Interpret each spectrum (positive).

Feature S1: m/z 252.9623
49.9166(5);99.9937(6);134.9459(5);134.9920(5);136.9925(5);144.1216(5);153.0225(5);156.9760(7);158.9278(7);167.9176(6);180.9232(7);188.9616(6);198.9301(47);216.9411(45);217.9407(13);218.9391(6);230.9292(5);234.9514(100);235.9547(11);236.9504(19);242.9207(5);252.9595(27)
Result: Likely inorganic or metal-containing ion. A better scan would help confirm this. Estimated probability 0.78. Retention time: 0.8 min.

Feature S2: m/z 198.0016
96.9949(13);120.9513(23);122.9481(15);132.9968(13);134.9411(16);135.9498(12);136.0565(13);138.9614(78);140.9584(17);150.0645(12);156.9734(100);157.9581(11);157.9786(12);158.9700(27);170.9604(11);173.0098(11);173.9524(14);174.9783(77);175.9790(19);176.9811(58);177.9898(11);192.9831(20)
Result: Likely inorganic or metal-containing ion. Estimated probability 0.65. Retention time: 0.9 min.

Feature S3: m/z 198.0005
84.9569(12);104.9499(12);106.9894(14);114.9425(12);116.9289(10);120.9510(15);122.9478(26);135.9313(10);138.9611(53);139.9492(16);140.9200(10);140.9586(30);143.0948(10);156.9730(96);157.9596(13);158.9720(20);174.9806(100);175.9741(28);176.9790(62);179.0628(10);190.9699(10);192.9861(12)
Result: Likely inorganic or metal-containing ion. Estimated probability 0.65. Retention time: 1.0 min.

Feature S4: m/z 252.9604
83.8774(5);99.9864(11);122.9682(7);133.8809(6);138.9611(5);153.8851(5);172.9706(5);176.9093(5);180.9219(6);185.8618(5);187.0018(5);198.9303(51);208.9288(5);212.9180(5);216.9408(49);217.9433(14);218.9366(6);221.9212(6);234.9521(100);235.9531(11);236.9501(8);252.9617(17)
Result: Likely inorganic or metal-containing ion. Estimated probability 0.80. Retention time: 1.1 min.

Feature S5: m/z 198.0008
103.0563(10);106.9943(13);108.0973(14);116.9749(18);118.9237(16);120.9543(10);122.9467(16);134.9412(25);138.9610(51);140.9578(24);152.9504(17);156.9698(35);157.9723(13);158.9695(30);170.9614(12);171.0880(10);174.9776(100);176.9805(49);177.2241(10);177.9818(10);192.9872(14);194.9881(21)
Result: Likely inorganic or metal-containing ion. Estimated probability 0.80. Retention time: 1.2 min.

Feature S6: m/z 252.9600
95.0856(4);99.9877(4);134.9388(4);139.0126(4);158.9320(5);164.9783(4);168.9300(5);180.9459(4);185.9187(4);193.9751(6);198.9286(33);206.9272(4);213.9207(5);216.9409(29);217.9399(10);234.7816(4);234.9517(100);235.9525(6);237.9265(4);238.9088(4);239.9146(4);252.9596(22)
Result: Likely inorganic or metal-containing ion. Estimated probability 0.65. Retention time: 1.2 min.

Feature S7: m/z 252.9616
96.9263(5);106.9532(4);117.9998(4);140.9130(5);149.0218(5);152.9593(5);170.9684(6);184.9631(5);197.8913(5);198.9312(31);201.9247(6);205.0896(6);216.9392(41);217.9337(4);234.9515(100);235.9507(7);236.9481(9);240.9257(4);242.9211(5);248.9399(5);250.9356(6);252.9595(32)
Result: Likely inorganic or metal-containing ion. Estimated probability 0.80. Retention time: 1.7 min.

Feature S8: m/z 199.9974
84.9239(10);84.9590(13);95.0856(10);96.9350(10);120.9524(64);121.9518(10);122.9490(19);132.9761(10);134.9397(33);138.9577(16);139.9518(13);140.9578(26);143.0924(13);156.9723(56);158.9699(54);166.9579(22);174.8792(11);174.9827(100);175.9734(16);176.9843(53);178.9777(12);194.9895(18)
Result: Likely inorganic or metal-containing ion. Estimated probability 0.65. Retention time: 2.0 min.

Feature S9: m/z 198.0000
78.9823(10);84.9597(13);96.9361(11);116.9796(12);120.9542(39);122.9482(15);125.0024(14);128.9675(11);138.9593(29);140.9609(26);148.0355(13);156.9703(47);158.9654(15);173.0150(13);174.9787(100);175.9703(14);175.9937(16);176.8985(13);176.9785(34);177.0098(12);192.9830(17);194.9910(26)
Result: Likely inorganic or metal-containing ion. Estimated probability 0.65. Retention time: 2.1 min.

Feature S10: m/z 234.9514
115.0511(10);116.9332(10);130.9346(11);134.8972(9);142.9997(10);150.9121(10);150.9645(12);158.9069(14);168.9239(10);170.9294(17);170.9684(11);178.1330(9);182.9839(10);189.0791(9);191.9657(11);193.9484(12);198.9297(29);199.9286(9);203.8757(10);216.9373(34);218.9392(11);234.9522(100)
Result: Likely inorganic or metal-containing ion. Estimated probability 0.65. Retention time: 2.1 min.

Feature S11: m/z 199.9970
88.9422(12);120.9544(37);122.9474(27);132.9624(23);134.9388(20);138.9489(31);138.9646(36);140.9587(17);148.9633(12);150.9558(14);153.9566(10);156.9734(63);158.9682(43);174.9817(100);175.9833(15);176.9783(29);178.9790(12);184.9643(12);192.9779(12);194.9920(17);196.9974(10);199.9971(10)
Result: Likely inorganic or metal-containing ion. Estimated probability 0.65. Retention time: 2.2 min.

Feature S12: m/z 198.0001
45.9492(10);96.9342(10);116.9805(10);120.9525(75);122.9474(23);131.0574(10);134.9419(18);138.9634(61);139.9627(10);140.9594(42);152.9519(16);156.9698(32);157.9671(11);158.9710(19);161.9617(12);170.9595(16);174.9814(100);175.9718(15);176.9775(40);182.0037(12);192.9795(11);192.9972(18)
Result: Likely inorganic or metal-containing ion. Estimated probability 0.65. Retention time: 2.2 min.

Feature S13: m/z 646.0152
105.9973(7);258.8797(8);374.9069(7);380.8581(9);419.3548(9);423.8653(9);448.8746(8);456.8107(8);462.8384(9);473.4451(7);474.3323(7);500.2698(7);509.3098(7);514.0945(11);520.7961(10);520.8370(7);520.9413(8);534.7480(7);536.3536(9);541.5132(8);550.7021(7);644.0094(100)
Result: Likely inorganic or metal-containing ion. Estimated probability 0.65. Retention time: 2.2 min.

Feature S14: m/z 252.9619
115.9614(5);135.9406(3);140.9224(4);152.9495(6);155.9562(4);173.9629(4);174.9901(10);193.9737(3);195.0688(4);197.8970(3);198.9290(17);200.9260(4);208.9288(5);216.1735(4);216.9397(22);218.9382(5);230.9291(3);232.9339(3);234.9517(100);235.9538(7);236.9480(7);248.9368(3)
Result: Likely inorganic or metal-containing ion. Estimated probability 0.80. Retention time: 2.3 min.

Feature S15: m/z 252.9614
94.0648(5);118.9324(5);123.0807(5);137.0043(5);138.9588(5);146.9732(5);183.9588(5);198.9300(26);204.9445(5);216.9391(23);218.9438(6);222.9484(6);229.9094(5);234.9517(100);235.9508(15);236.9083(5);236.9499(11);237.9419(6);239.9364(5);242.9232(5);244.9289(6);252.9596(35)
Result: Likely inorganic or metal-containing ion. Estimated probability 0.65. Retention time: 2.3 min.

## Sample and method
Mass spectrometer: maXis
Method: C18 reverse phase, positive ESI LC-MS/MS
Run type: blank
MassIVE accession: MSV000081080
